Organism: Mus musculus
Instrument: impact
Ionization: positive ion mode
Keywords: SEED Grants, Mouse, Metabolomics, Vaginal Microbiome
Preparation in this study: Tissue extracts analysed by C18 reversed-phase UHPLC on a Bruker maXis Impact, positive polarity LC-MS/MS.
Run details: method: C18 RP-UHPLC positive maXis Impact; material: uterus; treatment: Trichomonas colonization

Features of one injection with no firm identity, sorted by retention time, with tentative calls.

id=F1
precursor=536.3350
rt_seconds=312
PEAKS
m/z=86.096, abundance=66, annotation=C5H12N+;
m/z=104.107, abundance=251, annotation=C5H14NO+;
m/z=123.117, abundance=19;
m/z=125.002, abundance=28;
m/z=184.074, abundance=999;
m/z=185.079, abundance=69;
m/z=335.259, abundance=23;
m/z=500.312, abundance=25;
m/z=501.310, abundance=26;
m/z=518.325, abundance=285, annotation=C26H49NO7P+ (H2O lost);
m/z=519.326, abundance=77
Annotation: C26H51NO8P+; most likely C26H50NO8P as [M+H]+. No structure assigned. Class: Glycerophospholipids.

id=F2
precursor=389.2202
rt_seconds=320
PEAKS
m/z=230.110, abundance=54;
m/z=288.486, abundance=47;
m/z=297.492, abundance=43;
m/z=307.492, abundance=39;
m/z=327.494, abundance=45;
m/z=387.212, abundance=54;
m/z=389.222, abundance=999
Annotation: Ion formula probably C21H25N8+. This scan alone may not settle the call.

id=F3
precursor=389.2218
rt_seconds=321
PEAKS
m/z=229.110, abundance=43, annotation=C14H15NO2+•;
m/z=231.125, abundance=24, annotation=C12H18NNaO2+•;
m/z=387.133, abundance=33;
m/z=389.221, abundance=999, annotation=C23H30N2NaO2+ (precursor)
Annotation: Ion formula probably C23H30N2NaO2+. This scan alone may not settle the call.

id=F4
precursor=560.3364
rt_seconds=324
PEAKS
m/z=86.096, abundance=44, annotation=C5H12N+;
m/z=104.107, abundance=241, annotation=C5H14NO+;
m/z=125.002, abundance=66;
m/z=184.074, abundance=999;
m/z=185.078, abundance=53;
m/z=377.221, abundance=27;
m/z=501.200, abundance=28;
m/z=542.325, abundance=156, annotation=C28H49NO7P+ (H2O lost);
m/z=543.326, abundance=94;
m/z=544.338, abundance=50;
m/z=558.337, abundance=26
Annotation: C28H51NO8P+; most likely C28H50NO8P as [M+H]+. No structure assigned. Class: Glycerophospholipids.

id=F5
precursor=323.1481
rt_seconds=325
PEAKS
m/z=127.074, abundance=54, annotation=C5H12NaO2+ (C10H12O4 lost);
m/z=139.073, abundance=112, annotation=C6H12NaO2+ (C9H12O4 lost);
m/z=209.151, abundance=999, annotation=C11H22NaO2+ (C4H2O4 lost);
m/z=210.156, abundance=105;
m/z=251.126, abundance=44, annotation=C12H20NaO4+ (C3H4O2 lost);
m/z=321.274, abundance=65;
m/z=323.146, abundance=312, annotation=C15H24NaO6+ (precursor)
Annotation: Ion formula probably C15H24NaO6+. This scan alone may not settle the call.

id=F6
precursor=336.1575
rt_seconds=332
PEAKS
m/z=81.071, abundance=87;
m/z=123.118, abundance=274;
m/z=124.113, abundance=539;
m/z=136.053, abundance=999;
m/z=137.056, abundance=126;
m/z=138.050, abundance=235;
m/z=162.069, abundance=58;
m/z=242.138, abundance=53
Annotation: Fragments with one fitting formula: 124.113 C8H14N+, 123.118 C9H15+.

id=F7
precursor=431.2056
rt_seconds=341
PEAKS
m/z=105.070, abundance=41, annotation=C8H9+;
m/z=107.086, abundance=54, annotation=C8H11+;
m/z=111.044, abundance=22;
m/z=119.085, abundance=142, annotation=C9H11+;
m/z=129.056, abundance=17;
m/z=133.065, abundance=999, annotation=C9H9O+;
m/z=134.069, abundance=113;
m/z=135.081, abundance=139, annotation=C9H11O+;
m/z=136.084, abundance=17;
m/z=151.074, abundance=22;
m/z=202.112, abundance=16;
m/z=279.120, abundance=17
Annotation: Ion formula probably C24H31O7+.

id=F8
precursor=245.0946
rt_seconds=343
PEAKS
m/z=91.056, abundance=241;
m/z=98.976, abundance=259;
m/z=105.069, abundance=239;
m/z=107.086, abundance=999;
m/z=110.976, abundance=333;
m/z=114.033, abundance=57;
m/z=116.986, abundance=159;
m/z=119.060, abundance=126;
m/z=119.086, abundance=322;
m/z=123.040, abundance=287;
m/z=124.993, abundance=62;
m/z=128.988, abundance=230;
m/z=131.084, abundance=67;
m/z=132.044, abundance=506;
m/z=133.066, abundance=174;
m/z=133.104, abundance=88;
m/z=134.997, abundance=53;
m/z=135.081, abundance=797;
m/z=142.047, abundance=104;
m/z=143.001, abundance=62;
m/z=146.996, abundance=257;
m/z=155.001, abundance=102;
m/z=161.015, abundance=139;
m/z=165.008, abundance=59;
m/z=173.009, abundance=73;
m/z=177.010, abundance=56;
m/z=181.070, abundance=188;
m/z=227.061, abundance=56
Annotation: Fragments with one fitting formula: 119.086 C9H11+, 107.086 C8H11+, 91.056 C7H7+. Commonly read as 91.056 (benzyl or tropylium), though other structures fit.
